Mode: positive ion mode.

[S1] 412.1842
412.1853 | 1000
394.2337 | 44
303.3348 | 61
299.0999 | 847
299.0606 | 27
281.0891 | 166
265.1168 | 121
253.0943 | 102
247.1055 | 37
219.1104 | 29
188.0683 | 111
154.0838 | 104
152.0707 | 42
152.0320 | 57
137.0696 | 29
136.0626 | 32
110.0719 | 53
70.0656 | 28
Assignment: Likely formula C20H27N3O5 ([M+Na]+, ion C20H27N3NaO5+). RT 151 s.

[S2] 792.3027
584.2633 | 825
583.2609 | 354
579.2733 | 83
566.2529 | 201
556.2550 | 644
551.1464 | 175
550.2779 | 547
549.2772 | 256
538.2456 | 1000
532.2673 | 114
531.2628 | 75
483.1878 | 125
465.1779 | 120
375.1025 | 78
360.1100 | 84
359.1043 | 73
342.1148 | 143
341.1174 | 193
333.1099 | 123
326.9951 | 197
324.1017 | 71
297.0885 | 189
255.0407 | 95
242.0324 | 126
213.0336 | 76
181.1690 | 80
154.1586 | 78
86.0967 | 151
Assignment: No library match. No confident formula. Small ions: 86.0967 C5H12N+. RT 152 s.

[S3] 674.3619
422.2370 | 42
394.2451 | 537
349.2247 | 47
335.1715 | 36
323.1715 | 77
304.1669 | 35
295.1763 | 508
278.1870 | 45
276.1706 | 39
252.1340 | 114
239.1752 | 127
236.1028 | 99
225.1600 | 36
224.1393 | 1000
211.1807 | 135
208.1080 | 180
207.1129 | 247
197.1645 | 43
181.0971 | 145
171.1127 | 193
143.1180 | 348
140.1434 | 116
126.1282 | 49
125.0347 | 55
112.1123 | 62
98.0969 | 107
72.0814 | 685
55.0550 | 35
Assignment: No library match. Ranked ion formulas (unconfirmed): C33H53N3NaO10+ 0.56. The first would be C33H53N3O10 as [M+Na]+. If C33H53N3NaO10+: fragments: 422.2370 C17H37NNaO9+, 394.2451 C18H36NO8+, 323.1715 C14H27O8+, 295.1763 C13H27O7+, 278.1870 C15H24N3O2+, 239.1752 C13H23N2O2+, 224.1393 C11H18N3O2+, 211.1807 C12H23N2O+, 208.1080 C10H14N3O2+, 207.1129 C11H15N2O2+, 197.1645 C11H21N2O+, 181.0971 C9H13N2O2+, 171.1127 C8H15N2O2+, 143.1180 C7H15N2O+, 140.1434 C9H18N+, 126.1282 C8H16N+, 125.0347 C5H5N2O2+, 112.1123 C7H14N+, 98.0969 C6H12N+, 72.0814 C4H10N+. RT 153 s.

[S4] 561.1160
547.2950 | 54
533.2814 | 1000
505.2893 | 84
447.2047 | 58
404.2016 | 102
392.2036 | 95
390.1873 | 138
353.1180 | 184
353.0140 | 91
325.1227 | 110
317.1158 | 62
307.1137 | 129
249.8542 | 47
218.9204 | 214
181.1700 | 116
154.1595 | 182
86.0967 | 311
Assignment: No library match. No confident formula. Small ions: 154.1595 C10H20N+, 86.0967 C5H12N+. RT 155 s.

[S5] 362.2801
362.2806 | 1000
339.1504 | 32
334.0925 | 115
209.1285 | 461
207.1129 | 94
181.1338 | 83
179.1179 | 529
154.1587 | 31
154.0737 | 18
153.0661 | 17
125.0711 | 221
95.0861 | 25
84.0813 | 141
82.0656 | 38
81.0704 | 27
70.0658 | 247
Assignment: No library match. Ranked ion formulas (unconfirmed): C21H36N3O2+ 0.64. The first would be C21H35N3O2 as [M+H]+. If C21H36N3O2+: fragments: 209.1285 C11H17N2O2+, 207.1129 C11H15N2O2+, 181.1338 C10H17N2O+, 179.1179 C10H15N2O+, 154.1587 C10H20N+, 125.0711 C6H9N2O+, 95.0861 C7H11+, 84.0813 C5H10N+, 82.0656 C5H8N+, 81.0704 C6H9+, 70.0658 C4H8N+. RT 156 s.

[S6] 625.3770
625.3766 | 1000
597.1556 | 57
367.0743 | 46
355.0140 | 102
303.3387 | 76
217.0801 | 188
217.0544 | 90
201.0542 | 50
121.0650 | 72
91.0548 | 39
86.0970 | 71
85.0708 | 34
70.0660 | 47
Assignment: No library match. No confident formula. Small ions: 121.0650 C8H9O+, 91.0548 C7H7+, 86.0970 C5H12N+. RT 157 s.

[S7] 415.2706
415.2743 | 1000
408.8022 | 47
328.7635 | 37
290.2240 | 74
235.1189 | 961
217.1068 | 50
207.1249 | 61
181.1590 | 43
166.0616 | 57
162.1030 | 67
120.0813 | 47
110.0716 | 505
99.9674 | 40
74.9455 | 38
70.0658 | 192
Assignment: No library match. Ranked ion formulas (unconfirmed): C23H35N4O3+ 0.64. The first would be C23H34N4O3 as [M+H]+. If C23H35N4O3+: main product ions: 290.2240 C17H28N3O+, 235.1189 C11H15N4O2+, 207.1249 C10H15N4O+, 181.1590 C12H21O+, 166.0616 C7H8N3O2+, 162.1030 C9H12N3+, 120.0813 C8H10N+, 110.0716 C5H8N3+, 70.0658 C4H8N+. RT 159 s.

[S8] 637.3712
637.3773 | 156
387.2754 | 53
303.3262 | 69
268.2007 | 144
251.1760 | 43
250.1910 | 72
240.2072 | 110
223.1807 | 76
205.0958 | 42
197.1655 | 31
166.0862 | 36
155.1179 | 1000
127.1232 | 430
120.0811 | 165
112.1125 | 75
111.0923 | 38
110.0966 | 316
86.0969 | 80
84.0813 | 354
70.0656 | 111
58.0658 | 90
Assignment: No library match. No confident formula. Small ions: 155.1179 C8H15N2O+, 127.1232 C7H15N2+, 120.0811 C8H10N+, 112.1125 C7H14N+, 110.0966 C7H12N+, 86.0969 C5H12N+, 84.0813 C5H10N+, 70.0656 C4H8N+. RT 159 s.

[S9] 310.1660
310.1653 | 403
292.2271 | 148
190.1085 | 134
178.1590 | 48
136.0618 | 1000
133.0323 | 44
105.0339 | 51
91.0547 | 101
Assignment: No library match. Ranked ion formulas (unconfirmed): C17H20N5O+ 0.30. Small ions: 136.0618 C5H6N5+, 91.0547 C7H7+. RT 160 s.

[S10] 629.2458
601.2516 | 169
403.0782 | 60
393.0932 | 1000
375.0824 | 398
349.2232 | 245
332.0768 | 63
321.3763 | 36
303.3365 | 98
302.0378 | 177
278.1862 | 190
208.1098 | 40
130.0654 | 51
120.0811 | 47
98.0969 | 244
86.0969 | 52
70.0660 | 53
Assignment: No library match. No confident formula. Precursor loses CO to 601.2516. Small ions: 130.0654 C9H8N+, 98.0969 C6H12N+, 86.0969 C5H12N+. RT 163 s.

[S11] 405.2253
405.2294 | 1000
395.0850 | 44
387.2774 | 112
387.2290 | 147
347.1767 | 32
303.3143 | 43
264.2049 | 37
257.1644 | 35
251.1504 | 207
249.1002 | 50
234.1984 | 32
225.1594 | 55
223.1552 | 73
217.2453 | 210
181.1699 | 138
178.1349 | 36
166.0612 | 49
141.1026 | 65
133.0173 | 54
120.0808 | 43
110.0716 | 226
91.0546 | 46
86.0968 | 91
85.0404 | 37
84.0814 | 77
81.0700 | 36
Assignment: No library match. No confident formula. Small ions: 166.0612 C7H8N3O2+, 141.1026 C7H13N2O+, 120.0808 C8H10N+, 110.0716 C5H8N3+, 91.0546 C7H7+, 86.0968 C5H12N+, 84.0814 C5H10N+, 81.0700 C6H9+. RT 164 s.

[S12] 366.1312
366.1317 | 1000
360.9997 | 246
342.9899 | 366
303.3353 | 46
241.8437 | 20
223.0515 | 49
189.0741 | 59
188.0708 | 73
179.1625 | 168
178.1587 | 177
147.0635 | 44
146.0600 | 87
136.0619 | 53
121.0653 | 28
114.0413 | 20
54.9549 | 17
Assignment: Tentative composition C19H21NNaO5+. Another ion of the same compound would help confirm this. RT 164 s.

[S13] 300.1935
300.1936 | 1000 [C17H27NNaO2+ precursor]
277.0277 | 7
270.1864 | 8
256.2041 | 16 [C16H27NNa+ (CO2 lost)]
234.2211 | 10
218.7605 | 15
200.1411 | 241 [C12H19NNa+]
179.1619 | 20
178.1592 | 27 [C12H20N+]
150.1275 | 12 [C10H16N+]
136.1122 | 13 [C9H14N+]
130.0656 | 10 [C9H8N+]
125.0963 | 9
123.0704 | 11
122.0683 | 34
121.0651 | 56 [C8H9O+]
105.0702 | 42 [C8H9+]
103.0546 | 9
86.0969 | 8
75.0461 | 9
Assignment: Likely formula C17H27NO2 ([M+Na]+, ion C17H27NNaO2+). RT 167 s.

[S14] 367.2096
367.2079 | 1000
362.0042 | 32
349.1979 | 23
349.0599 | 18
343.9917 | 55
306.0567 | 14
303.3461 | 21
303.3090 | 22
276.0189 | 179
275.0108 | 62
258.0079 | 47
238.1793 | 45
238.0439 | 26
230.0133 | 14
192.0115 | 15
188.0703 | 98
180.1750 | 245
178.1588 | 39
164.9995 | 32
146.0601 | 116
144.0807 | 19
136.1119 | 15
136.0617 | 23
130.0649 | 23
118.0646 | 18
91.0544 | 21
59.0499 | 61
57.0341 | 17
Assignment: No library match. No confident formula. Small ions: 146.0601 C9H8NO+, 136.0617 C5H6N5+, 91.0544 C7H7+, 57.0341 C3H5O+. RT 167 s.

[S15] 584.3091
584.3088 | 1000 [C30H42N5O7+ precursor]
566.2953 | 45
540.2836 | 249 [C28H38N5O6+ (C2H4O lost)]
528.2502 | 35
457.2041 | 37
356.2016 | 48 [C25H26NO+]
352.2211 | 140
296.1422 | 30
241.1556 | 27 [C12H21N2O3+]
239.1743 | 50
229.1545 | 345 [C11H21N2O3+]
225.1592 | 371 [C10H19N5O+•]
219.1074 | 34
219.0858 | 117
197.1649 | 218 [C11H21N2O+]
183.1492 | 44 [C10H19N2O+]
144.1819 | 30
140.1437 | 92 [C9H18N+]
120.0808 | 54 [C8H10N+]
98.0967 | 53 [C6H12N+]
90.0659 | 30
70.0658 | 623 [C4H8N+]
64.9219 | 41
Assignment: Likely formula C30H41N5O7 ([M+H]+, ion C30H42N5O7+). A better scan would help confirm this. RT 168 s.

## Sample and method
Species: Staphylococcus
MS platform: Q Exactive HF
Preparation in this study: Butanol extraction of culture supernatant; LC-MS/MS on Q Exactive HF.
Sample: medium: BM
Dataset: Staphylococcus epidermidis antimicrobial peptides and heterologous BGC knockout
